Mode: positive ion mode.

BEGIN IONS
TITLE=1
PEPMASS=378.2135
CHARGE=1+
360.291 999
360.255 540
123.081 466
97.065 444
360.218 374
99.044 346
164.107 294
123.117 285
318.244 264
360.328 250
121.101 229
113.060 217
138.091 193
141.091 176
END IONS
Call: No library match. No formula scored well. By mass alone: 123.117 C9H15+, 123.081 C8H11O+, 121.101 C9H13+, 97.065 C6H9O+. RT = 30.6 min

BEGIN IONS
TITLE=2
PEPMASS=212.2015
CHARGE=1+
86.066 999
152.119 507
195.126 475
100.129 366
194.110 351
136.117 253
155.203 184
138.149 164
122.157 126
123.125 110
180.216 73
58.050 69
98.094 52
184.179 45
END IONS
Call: Best ion formula, uncertain: C13H26NO+. Some main peaks are unassigned, so the spectrum may be mixed. RT = 30.6 min

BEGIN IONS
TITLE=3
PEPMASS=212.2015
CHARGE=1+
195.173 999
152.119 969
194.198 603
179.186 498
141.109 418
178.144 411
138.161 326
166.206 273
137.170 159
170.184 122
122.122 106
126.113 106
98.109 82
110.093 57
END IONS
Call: Best ion formula, uncertain: C13H26NO+. Some main peaks are unassigned, so the spectrum may be mixed. RT = 30.5 min

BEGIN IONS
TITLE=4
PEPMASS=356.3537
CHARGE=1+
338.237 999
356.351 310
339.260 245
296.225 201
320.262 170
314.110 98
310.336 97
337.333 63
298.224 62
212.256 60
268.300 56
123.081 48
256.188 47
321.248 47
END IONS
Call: Best ion formula, uncertain: C22H46NO2+. Some main peaks are unassigned, so the spectrum may be mixed. RT = 30.6 min

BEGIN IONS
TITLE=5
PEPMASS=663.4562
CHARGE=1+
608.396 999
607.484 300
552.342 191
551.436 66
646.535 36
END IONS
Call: Composition C42H64O4P+; not identified further. A better scan would help confirm this. RT = 30.5 min

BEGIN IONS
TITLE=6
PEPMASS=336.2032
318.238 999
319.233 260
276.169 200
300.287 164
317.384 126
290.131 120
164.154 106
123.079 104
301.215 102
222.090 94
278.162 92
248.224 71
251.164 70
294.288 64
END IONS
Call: Best ion formula, uncertain: C15H30NO7+. This spectrum alone may not be enough to confirm it. Some main peaks are unassigned, so the spectrum may be mixed. RT = 30.6 min

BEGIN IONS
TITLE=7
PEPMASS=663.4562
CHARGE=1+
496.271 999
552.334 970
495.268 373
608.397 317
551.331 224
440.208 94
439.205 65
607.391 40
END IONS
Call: Likely Tris(2,4-di-tert-butylphenyl)phosphate, CC(C)(C)c1ccc(OP(=O)(Oc2ccc(C(C)(C)C)cc2C(C)(C)C)Oc2ccc(C(C)(C)C)cc2C(C)(C)C)c(C(C)(C)C)c1 (C42H63O4P, [M+H]+). RT = 30.5 min

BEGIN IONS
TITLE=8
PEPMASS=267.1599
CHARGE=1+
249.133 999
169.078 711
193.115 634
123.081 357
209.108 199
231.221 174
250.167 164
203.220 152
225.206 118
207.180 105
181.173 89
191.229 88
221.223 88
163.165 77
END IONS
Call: Composition C15H23O4+; not identified further. A better scan would help confirm this. Some main peaks are unassigned, so the spectrum may be mixed. RT = 30.6 min

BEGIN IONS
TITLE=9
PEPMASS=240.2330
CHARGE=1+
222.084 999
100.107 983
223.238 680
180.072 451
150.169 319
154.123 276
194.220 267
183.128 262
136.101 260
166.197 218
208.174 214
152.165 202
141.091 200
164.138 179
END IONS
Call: Best ion formula, uncertain: C15H30NO+. A better scan would help confirm this. Some main peaks are unassigned, so the spectrum may be mixed. RT = 30.5 min

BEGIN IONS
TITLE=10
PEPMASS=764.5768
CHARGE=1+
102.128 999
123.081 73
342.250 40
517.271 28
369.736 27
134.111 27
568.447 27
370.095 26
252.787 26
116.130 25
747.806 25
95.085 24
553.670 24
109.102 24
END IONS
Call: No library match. No formula scored well. By mass alone: 123.081 C8H11O+, 102.128 C6H16N+. RT = 30.5 min

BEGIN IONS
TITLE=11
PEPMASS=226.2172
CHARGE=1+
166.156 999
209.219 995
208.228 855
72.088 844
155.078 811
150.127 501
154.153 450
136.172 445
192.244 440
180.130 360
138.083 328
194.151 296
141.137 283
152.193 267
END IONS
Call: Best ion formula, uncertain: C14H28NO+. A better scan would help confirm this. Some main peaks are unassigned, so the spectrum may be mixed. RT = 30.7 min

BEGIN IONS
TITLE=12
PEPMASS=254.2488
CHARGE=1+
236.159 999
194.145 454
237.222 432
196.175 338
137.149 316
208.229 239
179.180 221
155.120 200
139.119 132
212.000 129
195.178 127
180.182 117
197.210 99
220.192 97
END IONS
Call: Best ion formula, uncertain: C16H32NO+. Some main peaks are unassigned, so the spectrum may be mixed. RT = 30.6 min

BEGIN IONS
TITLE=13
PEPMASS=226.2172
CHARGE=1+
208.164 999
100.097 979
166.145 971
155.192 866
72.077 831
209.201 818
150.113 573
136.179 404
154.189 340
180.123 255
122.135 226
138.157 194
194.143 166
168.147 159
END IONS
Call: Best ion formula, uncertain: C14H28NO+. A better scan would help confirm this. Some main peaks are unassigned, so the spectrum may be mixed. RT = 30.5 min

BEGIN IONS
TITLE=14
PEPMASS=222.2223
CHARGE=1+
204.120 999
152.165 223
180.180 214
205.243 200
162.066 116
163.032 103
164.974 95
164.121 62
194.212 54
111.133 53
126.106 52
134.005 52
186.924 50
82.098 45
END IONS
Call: Best ion formula, uncertain: C15H28N+. A better scan would help confirm this. Some main peaks are unassigned, so the spectrum may be mixed. RT = 30.6 min

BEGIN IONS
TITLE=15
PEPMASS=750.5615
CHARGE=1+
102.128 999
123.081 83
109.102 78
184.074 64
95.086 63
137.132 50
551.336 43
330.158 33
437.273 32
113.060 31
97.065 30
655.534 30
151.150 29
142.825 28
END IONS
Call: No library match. No formula scored well. By mass alone: 123.081 C8H11O+, 109.102 C8H13+, 102.128 C6H16N+, 95.086 C7H11+. RT = 30.5 min

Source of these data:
Organism: Homo sapiens
Instrument: LTQ Orbitrap Velos
Treatment: mock infection
Material: cells
Time: 24 h
Strain: HEK293T-ACE2
Project: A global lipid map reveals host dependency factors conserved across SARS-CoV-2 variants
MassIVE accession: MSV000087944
